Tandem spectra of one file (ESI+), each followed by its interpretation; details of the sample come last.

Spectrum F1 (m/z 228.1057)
(67.0550, 37) [C5H7+], (81.0707, 30) [C6H9+], (83.0864, 22) [C6H11+], (84.9605, 106), (88.1127, 26) [C5H14N+],
(90.9774, 181), (91.9286, 54), (91.9344, 31), (91.9806, 21), (93.0579, 25),
(95.0862, 73) [C7H11+], (102.1284, 180), (103.1318, 24), (106.0658, 261) [C7H8N+], (109.1017, 88) [C8H13+],
(141.0004, 29) [C6H5O2S+], (149.0238, 174), (150.0266, 29), (160.0063, 17), (168.0478, 65) [C8H10NOS+],
(170.9760, 18), (175.1491, 34), (178.8147, 17), (184.0998, 71), (185.0501, 18),
(186.0586, 349) [C8H12NO2S+], (193.1575, 16), (228.1054, 1000) [precursor]
Best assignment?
Ion formula probably C11H18NO2S+. The call may need more than this one scan. (p = 0.79). RT 1065 s.

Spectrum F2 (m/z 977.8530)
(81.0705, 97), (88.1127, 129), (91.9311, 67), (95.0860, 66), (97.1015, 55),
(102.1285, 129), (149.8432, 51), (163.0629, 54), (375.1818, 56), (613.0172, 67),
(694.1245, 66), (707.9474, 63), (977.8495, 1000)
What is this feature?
The ion is C62H114NaO6+. Another ion of the same compound would help confirm this. RT 1055 s.

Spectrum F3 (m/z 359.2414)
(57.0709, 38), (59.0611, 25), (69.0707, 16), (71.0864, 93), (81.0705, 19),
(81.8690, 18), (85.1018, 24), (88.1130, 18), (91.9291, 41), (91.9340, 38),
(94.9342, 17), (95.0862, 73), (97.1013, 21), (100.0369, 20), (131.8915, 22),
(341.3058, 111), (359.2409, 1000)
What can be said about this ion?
The ion is C17H36NaO6+. Another ion of the same compound would help confirm this. RT 1073 s.

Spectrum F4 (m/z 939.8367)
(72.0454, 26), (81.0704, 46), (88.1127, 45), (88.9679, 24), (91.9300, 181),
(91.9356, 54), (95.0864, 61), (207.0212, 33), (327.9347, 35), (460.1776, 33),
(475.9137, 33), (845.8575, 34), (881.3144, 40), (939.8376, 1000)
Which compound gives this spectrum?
Ion formula probably C56H111N2O8+. A better scan would help confirm this. RT 1061 s.

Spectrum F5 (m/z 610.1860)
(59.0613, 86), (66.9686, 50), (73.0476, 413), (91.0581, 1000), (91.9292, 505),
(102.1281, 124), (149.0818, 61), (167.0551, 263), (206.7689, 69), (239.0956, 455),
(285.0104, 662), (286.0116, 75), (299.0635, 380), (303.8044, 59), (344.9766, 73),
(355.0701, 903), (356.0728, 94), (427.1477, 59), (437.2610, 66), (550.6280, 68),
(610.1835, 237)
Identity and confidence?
Reads as siloxane background ion. (p = 0.95). RT 1076 s.

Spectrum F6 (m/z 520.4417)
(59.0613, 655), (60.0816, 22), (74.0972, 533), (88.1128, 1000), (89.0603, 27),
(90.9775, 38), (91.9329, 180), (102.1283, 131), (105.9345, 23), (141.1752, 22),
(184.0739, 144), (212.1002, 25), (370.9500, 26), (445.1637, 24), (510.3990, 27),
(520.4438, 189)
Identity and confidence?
Fragments with one fitting formula: 102.1283 C6H16N+, 88.1128 C5H14N+, 74.0972 C4H12N+, 59.0613 C2H7N2+. RT 1077 s.

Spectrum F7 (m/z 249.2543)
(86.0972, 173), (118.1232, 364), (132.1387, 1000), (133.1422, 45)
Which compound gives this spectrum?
Fragments with one fitting formula: 132.1387 C7H18NO+, 118.1232 C6H16NO+. RT 1081 s.

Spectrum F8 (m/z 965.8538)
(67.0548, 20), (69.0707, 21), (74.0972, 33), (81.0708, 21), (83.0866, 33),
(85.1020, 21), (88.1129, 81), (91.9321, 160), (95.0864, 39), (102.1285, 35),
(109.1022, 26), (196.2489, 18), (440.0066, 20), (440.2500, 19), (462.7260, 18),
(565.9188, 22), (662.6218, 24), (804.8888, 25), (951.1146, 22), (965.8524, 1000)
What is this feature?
The ion is C61H114NaO6+. Another ion of the same compound would help confirm this. RT 1059 s.

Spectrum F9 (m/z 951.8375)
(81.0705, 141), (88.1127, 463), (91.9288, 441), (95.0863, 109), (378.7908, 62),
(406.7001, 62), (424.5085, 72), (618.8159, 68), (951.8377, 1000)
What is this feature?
The ion is C60H112NaO6+. Another ion of the same compound would help confirm this. RT 1055 s.

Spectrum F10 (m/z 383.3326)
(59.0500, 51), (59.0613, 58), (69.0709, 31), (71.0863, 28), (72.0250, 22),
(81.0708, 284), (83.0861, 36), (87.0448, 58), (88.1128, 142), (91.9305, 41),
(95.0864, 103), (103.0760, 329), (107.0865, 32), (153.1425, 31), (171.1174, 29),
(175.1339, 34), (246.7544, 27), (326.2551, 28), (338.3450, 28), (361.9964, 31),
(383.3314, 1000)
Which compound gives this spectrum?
Fragments with one fitting formula: 107.0865 C8H11+, 95.0864 C7H11+, 88.1128 C5H14N+, 87.0448 C4H7O2+, 83.0861 C6H11+, 81.0708 C6H9+, 71.0863 C5H11+, 69.0709 C5H9+, 59.0613 C2H7N2+, 59.0500 C3H7O+. RT 1074 s.

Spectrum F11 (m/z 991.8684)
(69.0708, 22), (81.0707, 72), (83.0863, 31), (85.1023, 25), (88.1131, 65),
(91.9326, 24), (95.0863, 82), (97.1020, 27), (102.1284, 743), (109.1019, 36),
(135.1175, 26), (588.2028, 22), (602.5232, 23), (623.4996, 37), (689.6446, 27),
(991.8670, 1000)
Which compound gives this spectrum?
The ion is C63H116NaO6+. Another ion of the same compound would help confirm this. RT 1062 s.

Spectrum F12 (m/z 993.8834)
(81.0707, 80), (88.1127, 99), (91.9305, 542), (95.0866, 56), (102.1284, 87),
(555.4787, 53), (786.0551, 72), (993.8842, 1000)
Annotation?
The ion is C63H118NaO6+. Another ion of the same compound would help confirm this. RT 1075 s.

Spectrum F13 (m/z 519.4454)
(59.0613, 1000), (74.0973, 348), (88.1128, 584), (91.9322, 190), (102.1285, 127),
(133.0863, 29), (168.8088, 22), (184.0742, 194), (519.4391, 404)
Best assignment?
Fragments with one fitting formula: 102.1285 C6H16N+, 88.1128 C5H14N+, 74.0973 C4H12N+, 59.0613 C2H7N2+. RT 1067 s.

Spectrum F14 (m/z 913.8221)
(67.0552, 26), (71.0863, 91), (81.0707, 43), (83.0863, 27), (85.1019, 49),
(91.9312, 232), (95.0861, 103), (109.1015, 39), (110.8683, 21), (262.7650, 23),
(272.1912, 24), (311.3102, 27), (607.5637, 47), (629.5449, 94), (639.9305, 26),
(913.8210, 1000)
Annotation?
Ion formula probably C57H110NaO6+. RT 1059 s.

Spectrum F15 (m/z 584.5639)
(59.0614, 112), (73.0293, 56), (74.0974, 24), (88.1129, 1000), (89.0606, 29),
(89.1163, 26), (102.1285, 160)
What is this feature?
Candidate ion formulas, none certain: C36H74NO4+ 0.36. Fragments with one fitting formula: 102.1285 C6H16N+, 88.1129 C5H14N+, 73.0293 C3H5O2+, 59.0614 C2H7N2+. RT 1074 s.

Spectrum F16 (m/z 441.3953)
(57.0708, 291) [C4H9+], (59.0613, 1000), (71.0864, 396) [C5H11+], (83.0501, 47) [C5H7O+], (85.1020, 161) [C6H13+],
(88.1129, 205), (96.0633, 34), (101.0601, 363) [C5H9O2+], (102.1283, 44), (111.0445, 327) [C6H7O2+],
(114.0538, 30), (129.0552, 367) [C6H9O3+], (147.0654, 288) [C6H11O4+], (304.7008, 33), (331.0904, 30),
(347.9218, 30)
What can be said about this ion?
Likely formula C27H52O4 ([M+H]+, ion C27H53O4+). Class: Fatty Acyls. (p = 0.90). RT 1064 s.
Chance of each structure for C27H52O4 [M+H]+: CCCCCCCCCCCCCOC(=O)CCCCC(=O)OCCCCCCCC (in silico): 0.14; none of these: 0.86

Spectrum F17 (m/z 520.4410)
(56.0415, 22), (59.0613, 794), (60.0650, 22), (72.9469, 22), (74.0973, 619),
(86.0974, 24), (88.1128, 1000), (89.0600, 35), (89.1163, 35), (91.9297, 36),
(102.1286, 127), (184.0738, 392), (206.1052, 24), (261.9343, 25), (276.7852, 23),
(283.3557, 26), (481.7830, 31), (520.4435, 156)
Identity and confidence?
Fragments with one fitting formula: 102.1286 C6H16N+, 88.1128 C5H14N+, 74.0973 C4H12N+, 59.0613 C2H7N2+. RT 1057 s.

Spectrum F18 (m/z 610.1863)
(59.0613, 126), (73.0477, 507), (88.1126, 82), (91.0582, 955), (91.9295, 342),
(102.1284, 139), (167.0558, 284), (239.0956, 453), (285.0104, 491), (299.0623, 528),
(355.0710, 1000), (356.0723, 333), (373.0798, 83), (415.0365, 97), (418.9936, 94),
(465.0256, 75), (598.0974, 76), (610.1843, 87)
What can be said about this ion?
Reads as siloxane background ion. (p = 0.95). RT 1055 s.

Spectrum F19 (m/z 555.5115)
(59.0613, 1000) [C2H7N2+], (64.9783, 58), (71.0865, 47) [C5H11+], (73.0292, 42) [C3H5O2+], (80.9486, 33),
(87.0447, 31), (88.1128, 141) [C5H14N+], (89.0605, 100), (91.9283, 164), (91.9346, 70),
(102.1282, 44) [C6H16N+], (108.9554, 28), (181.7815, 24), (184.1972, 23), (204.1311, 26),
(228.0124, 34), (533.1791, 26), (551.1395, 33)
Identity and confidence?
Ion formula probably C33H67N2O4+. Another ion of the same compound would help confirm this. (p = 0.69). RT 1058 s.

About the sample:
Source: Homo sapiens
Acquired on: Q-Exactive
Study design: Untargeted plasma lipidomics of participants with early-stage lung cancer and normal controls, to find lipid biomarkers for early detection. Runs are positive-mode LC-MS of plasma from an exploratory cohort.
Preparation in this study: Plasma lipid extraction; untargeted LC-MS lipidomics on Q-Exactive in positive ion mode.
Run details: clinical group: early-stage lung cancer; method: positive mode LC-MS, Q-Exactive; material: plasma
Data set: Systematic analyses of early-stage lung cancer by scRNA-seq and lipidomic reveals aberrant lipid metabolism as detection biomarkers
